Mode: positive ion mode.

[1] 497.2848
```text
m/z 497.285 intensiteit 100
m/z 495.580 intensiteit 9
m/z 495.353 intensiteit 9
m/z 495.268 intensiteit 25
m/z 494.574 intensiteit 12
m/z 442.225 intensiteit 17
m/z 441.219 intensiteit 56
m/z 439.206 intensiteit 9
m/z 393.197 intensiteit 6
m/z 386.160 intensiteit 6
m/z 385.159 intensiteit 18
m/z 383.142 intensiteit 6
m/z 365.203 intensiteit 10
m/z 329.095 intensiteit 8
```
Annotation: Ion C28H43NaO4P+, likely [M+Na]+ of C28H43O4P; structure open. Class: Organic phosphoric acids and derivatives. This ion alone may not settle the call. Retention time: 8.1 min.
Annotated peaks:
  m/z 329.095 C16H19NaO4P+ (C12H24 lost)
  m/z 383.142 C20H25NaO4P+ (C8H18 lost)
  m/z 385.159 C20H27NaO4P+ (C8H16 lost)
  m/z 439.206 C24H33NaO4P+ (C4H10 lost)
  m/z 441.219 C24H35NaO4P+ (C4H8 lost)
  m/z 497.285 C28H43NaO4P+ (precursor)

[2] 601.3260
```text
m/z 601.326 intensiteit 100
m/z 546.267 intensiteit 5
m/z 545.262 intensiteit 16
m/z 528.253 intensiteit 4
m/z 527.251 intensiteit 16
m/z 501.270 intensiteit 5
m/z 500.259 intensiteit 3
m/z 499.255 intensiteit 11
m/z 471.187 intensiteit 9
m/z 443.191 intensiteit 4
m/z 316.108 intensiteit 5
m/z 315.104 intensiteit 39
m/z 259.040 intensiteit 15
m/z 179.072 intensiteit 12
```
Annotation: Precursor loses C4H8 to 545.262. Candidate ion formulas, none certain: C30H49O12+ 0.10. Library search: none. Retention time: 8.2 min.

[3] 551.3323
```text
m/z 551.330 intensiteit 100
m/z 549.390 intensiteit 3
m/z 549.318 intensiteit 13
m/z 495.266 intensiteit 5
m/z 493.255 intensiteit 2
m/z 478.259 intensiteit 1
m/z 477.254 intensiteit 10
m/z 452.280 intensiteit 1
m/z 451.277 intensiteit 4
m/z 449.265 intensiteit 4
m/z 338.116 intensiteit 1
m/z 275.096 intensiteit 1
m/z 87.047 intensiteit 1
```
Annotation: Ion formula probably C33H44FN2O4+. A better scan would help confirm this. Retention time: 8.4 min.
Possible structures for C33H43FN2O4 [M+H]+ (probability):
  Cc1nc2c(cc(C3CCC(C)(C)CC3)n2C)c(-c2cc(F)c3c(c2C)CCCO3)c1C(OC(C)(C)C)C(=O)O: 27%
  none of these: 73%
Annotated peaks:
  m/z 338.116 C20H17FNO3+
  m/z 477.254 C29H34FN2O3+ (C4H10O lost)
  m/z 493.255 C29H34FN2O4+ (C4H10 lost)
  m/z 495.266 C29H36FN2O4+ (C4H8 lost)
  m/z 551.330 C33H44FN2O4+ (precursor)

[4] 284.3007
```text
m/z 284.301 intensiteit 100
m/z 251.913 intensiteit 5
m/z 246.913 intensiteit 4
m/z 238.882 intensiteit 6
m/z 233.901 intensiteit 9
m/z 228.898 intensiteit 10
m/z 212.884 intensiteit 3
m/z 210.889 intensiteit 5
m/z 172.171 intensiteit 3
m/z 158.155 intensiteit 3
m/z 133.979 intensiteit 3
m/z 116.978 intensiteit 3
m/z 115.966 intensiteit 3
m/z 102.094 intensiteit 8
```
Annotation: Reads as inorganic or metal-containing ion. Retention time: 8.5 min.

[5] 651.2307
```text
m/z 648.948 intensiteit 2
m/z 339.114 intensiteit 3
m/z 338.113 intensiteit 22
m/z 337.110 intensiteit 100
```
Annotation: Candidate ion formulas, none certain: C31H39O15+ 0.30. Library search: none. Retention time: 9.0 min.

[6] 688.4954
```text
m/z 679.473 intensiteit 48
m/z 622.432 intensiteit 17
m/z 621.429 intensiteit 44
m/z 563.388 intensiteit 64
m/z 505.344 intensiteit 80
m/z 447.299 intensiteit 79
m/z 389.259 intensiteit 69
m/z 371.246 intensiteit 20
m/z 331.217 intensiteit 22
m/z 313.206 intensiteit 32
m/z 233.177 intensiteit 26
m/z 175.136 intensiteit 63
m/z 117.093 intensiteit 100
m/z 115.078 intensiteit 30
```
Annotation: Ion formula probably C37H70NO10+. This ion alone may not settle the call. Retention time: 9.0 min.
Annotated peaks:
  m/z 117.093 C6H13O2+
  m/z 233.177 C12H25O4+
  m/z 371.246 C20H35O6+
  m/z 447.299 C23H43O8+
  m/z 505.344 C26H49O9+ (C11H21NO lost)

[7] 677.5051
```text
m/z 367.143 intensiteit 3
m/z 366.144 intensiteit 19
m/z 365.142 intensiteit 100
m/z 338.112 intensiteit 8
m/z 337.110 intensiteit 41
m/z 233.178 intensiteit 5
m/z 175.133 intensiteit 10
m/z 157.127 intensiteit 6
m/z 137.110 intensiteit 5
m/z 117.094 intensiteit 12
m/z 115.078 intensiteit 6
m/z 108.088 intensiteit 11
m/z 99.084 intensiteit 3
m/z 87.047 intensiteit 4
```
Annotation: Ion formula probably C37H70N2NaO7+. A better scan would help confirm this. Retention time: 9.0 min.

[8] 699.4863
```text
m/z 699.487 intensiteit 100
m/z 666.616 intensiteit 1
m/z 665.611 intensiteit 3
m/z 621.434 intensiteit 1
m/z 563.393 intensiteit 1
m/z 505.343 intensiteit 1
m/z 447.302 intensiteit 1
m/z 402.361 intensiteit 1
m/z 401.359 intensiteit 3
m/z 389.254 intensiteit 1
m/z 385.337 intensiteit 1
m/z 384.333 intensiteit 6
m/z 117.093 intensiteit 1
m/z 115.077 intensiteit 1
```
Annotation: Low-mass fragments fit 117.093 C6H13O2+, 115.077 C6H11O2+. Formula: undetermined. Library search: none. Retention time: 9.0 min.

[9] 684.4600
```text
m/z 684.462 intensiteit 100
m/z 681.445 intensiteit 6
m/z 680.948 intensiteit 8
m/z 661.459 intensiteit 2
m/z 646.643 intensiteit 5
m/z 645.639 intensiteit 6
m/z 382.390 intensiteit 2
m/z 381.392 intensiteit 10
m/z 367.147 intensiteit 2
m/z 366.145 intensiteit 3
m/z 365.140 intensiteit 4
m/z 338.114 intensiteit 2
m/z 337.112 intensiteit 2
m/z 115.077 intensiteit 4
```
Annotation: Low-mass fragments fit 115.077 C6H11O2+. Formula: undetermined. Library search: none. Retention time: 9.2 min.

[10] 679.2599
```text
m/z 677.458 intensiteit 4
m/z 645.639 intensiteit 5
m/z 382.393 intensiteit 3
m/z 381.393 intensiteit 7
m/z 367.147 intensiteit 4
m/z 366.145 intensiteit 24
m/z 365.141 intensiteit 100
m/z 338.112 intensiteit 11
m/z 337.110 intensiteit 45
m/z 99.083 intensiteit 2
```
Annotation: Candidate ion formulas, none certain: C33H43O15+ 0.52. If right, neutral C33H42O15, [M+H]+. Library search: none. Retention time: 9.2 min.

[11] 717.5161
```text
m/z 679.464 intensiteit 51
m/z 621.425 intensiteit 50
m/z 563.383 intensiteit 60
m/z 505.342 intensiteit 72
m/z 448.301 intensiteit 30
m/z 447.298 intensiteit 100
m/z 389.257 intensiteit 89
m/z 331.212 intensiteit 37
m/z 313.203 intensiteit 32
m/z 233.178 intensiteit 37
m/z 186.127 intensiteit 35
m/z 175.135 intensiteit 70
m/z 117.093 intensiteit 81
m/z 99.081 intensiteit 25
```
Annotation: Low-mass fragments fit 117.093 C6H13O2+. Candidate ion formulas, none certain: C40H69N4O7+ 0.11. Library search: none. Retention time: 9.2 min.

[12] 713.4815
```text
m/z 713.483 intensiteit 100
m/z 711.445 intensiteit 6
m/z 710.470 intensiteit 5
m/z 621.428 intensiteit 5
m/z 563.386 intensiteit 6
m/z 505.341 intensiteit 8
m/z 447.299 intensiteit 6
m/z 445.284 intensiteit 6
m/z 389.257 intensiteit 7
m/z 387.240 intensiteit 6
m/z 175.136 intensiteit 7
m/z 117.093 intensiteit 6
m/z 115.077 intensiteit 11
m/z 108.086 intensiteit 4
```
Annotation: Formula: undetermined. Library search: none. Retention time: 9.3 min.

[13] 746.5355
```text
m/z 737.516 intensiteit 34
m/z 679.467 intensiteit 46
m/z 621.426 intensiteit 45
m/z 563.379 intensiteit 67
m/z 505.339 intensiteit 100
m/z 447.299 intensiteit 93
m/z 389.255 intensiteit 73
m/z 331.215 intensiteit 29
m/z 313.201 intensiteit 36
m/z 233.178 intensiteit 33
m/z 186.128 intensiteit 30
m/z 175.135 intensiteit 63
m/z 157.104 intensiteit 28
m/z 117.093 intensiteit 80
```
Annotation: Low-mass fragments fit 117.093 C6H13O2+. Formula: undetermined. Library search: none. Retention time: 9.4 min.

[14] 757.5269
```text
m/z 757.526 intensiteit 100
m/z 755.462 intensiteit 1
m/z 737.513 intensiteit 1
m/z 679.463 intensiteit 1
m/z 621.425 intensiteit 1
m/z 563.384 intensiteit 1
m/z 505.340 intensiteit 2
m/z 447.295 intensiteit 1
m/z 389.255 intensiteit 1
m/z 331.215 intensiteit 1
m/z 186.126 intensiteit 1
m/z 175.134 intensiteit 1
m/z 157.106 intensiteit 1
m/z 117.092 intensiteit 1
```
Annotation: Ion formula probably C42H75N2NaO6P+. This ion alone may not settle the call. Retention time: 9.4 min.
Annotated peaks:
  m/z 117.092 C6H13O2+
  m/z 175.134 C9H19O3+
  m/z 186.126 C11H17NNa+
  m/z 757.526 C42H75N2NaO6P+ (precursor)

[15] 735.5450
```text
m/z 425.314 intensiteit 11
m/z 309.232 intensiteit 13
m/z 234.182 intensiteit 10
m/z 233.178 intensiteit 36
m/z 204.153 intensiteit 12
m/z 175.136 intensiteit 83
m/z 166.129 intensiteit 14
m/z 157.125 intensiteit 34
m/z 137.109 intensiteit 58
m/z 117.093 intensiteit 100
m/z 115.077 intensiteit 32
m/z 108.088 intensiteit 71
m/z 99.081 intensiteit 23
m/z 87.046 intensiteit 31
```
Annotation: Ion formula probably C42H76N2O6P+. A better scan would help confirm this. Retention time: 9.4 min.
Annotated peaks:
  m/z 87.046 C4H7O2+
  m/z 99.081 C6H11O+
  m/z 115.077 C6H11O2+
  m/z 117.093 C6H13O2+

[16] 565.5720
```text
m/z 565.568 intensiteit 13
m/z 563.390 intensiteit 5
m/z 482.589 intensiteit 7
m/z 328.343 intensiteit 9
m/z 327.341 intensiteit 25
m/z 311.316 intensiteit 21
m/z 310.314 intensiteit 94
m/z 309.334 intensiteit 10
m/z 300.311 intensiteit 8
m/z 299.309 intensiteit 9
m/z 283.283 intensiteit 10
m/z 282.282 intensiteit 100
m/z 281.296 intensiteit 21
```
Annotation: [M+H]+ of C36H72N2O2; probably N-[2-(hexadecanoylamino)ethyl]octadecanamide, CCCCCCCCCCCCCCCCCC(=O)NCCNC(=O)CCCCCCCCCCCCCCC or a near isomer. Retention time: 9.5 min.
Possible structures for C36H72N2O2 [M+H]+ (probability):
  N-[2-(hexadecanoylamino)ethyl]octadecanamide, CCCCCCCCCCCCCCCCCC(=O)NCCNC(=O)CCCCCCCCCCCCCCC: 72%
  none of these: 28%
Annotated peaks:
  m/z 281.296 C18H37N2+
  m/z 282.282 C18H36NO+
  m/z 299.309 C18H39N2O+
  m/z 310.314 C20H40NO+
  m/z 327.341 C20H43N2O+
  m/z 565.568 C36H73N2O2+ (precursor)

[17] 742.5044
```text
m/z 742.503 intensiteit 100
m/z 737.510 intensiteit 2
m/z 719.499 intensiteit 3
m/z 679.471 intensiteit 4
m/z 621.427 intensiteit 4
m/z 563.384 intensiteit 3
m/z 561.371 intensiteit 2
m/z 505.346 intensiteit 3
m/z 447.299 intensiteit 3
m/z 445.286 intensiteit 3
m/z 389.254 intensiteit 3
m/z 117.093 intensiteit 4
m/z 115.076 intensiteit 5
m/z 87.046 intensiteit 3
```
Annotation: Low-mass fragments fit 117.093 C6H13O2+, 87.046 C4H7O2+. Formula: undetermined. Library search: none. Retention time: 9.5 min.

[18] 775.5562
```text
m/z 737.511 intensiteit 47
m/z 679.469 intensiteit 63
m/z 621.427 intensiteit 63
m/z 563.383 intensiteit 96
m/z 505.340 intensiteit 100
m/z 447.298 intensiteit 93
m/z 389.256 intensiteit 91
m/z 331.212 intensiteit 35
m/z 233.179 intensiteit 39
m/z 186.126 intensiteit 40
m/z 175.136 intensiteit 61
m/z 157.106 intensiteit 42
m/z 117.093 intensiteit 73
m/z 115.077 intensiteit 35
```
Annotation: Low-mass fragments fit 117.093 C6H13O2+. Formula: undetermined. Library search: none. Retention time: 9.6 min.

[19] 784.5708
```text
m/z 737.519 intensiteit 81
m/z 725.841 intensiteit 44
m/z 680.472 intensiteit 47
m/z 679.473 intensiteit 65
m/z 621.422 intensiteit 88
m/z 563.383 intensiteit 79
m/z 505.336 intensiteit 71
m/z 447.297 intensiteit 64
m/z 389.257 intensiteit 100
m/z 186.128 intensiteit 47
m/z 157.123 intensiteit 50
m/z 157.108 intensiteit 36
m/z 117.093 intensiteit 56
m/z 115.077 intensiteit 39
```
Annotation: Ion formula probably C44H83NO6PS+. A better scan would help confirm this. Retention time: 9.6 min.
Possible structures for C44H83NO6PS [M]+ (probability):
  arachidonoyl monothiophosphatidylcholine, CCCCCC=CCC=CCC=CCC=CCCCC(=O)SC(COCCCCCCCCCCCCCCCC)COP(=O)(O)OCC[N+](C)(C)C: 27%
  none of these: 73%
Annotated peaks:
  m/z 115.077 C6H11O2+
  m/z 117.093 C6H13O2+
  m/z 157.123 C9H17O2+
  m/z 186.128 C13H16N+
  m/z 447.297 C27H43O3S+

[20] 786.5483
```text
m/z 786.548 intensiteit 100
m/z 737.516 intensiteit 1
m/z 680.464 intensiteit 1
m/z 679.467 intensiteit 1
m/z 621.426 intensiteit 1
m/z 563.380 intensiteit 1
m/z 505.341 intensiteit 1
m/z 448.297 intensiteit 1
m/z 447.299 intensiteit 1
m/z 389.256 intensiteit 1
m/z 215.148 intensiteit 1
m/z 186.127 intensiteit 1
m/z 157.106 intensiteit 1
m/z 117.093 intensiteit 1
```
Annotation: Ion formula probably C44H78NNaO7P+. This ion alone may not settle the call. Retention time: 9.6 min.

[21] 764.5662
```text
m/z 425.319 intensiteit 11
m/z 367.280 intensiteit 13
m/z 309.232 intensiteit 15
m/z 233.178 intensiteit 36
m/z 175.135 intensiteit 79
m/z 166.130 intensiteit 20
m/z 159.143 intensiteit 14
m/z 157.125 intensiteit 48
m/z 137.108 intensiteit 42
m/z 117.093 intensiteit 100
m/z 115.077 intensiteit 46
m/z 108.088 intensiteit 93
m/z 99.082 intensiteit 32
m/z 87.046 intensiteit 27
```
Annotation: A weak lead: PC O-36:6, C44H78NO7P, [M+H]+. A better scan would help confirm this. Retention time: 9.6 min.
Annotated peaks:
  m/z 99.082 C6H11O+
  m/z 115.077 C6H11O2+
  m/z 117.093 C6H13O2+
  m/z 175.135 C9H19O3+
  m/z 425.319 C25H46O3P+

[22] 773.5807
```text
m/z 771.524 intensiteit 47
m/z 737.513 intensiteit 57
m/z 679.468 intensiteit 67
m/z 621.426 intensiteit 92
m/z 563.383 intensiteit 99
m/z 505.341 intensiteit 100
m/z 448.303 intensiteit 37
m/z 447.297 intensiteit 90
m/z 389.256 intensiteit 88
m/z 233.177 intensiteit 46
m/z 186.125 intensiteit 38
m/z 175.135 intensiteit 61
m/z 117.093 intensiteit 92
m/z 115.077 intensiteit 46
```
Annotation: Low-mass fragments fit 115.077 C6H11O2+. Formula: undetermined. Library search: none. Retention time: 9.6 min.

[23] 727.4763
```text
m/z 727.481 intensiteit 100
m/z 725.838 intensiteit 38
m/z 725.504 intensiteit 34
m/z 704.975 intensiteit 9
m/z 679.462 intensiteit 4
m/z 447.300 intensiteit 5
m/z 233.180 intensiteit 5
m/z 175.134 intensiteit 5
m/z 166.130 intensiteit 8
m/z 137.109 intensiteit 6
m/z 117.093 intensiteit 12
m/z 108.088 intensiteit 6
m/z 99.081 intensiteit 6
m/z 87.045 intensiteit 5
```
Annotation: Low-mass fragments fit 137.109 C8H13N2+, 117.093 C6H13O2+, 87.045 C4H7O2+. Formula: undetermined. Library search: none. Retention time: 9.6 min.

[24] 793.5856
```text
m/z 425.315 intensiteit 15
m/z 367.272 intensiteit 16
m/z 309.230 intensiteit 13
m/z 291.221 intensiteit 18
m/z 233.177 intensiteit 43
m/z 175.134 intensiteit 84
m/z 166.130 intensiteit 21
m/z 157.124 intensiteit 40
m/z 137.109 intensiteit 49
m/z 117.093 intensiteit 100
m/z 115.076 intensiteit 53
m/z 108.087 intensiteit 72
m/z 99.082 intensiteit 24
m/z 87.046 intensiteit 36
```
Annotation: Low-mass fragments fit 157.124 C9H17O2+, 137.109 C8H13N2+. Formula: undetermined. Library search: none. Retention time: 9.8 min.

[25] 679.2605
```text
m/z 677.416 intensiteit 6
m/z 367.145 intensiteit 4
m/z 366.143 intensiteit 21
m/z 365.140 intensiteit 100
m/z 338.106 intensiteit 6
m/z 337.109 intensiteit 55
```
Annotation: Candidate ion formulas, none certain: C33H43O15+ 0.41. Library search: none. Retention time: 9.9 min.

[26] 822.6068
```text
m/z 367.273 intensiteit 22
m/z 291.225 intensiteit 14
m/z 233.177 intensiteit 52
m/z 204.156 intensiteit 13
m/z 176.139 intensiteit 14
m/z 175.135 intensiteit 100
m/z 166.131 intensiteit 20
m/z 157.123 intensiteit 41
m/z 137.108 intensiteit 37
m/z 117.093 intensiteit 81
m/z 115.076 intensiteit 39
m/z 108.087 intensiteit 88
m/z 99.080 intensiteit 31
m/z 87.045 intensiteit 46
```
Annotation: Low-mass fragments fit 137.108 C8H13N2+, 87.045 C4H7O2+. Formula: undetermined. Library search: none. Retention time: 10.0 min.

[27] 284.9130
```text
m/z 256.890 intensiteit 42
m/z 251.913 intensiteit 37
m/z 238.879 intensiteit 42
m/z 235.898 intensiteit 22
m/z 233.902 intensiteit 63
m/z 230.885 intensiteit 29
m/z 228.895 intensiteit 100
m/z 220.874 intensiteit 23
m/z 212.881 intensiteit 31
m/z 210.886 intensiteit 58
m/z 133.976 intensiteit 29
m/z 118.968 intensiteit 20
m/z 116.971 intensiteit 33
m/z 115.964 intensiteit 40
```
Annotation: Reads as inorganic or metal-containing ion. Retention time: 10.1 min.

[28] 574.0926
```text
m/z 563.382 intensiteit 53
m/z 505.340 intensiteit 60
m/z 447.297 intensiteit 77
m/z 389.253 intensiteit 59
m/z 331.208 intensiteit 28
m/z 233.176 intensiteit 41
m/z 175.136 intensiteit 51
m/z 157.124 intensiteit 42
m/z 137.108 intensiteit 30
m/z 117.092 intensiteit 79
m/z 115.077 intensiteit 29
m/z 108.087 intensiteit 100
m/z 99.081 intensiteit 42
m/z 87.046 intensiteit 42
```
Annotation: Low-mass fragments fit 137.108 C8H13N2+, 87.046 C4H7O2+. Formula: undetermined. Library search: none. Retention time: 10.2 min.

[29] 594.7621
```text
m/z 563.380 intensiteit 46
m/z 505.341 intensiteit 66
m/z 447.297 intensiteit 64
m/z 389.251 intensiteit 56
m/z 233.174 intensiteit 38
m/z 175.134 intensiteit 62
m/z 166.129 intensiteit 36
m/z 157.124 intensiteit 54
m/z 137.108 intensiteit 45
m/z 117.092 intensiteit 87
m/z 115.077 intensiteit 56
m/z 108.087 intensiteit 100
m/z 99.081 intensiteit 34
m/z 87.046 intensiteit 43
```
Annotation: Low-mass fragments fit 157.124 C9H17O2+, 87.046 C4H7O2+. Formula: undetermined. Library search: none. Retention time: 10.4 min.

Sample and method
Organism or sample type: Homo sapiens
Mass spectrometer: maXis
Preparation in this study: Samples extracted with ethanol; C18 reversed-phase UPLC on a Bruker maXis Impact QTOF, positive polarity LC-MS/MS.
Material: skin swab
Clinical group: healthy late preterm infant
Method: C18 RP-UPLC maXis Impact positive mode
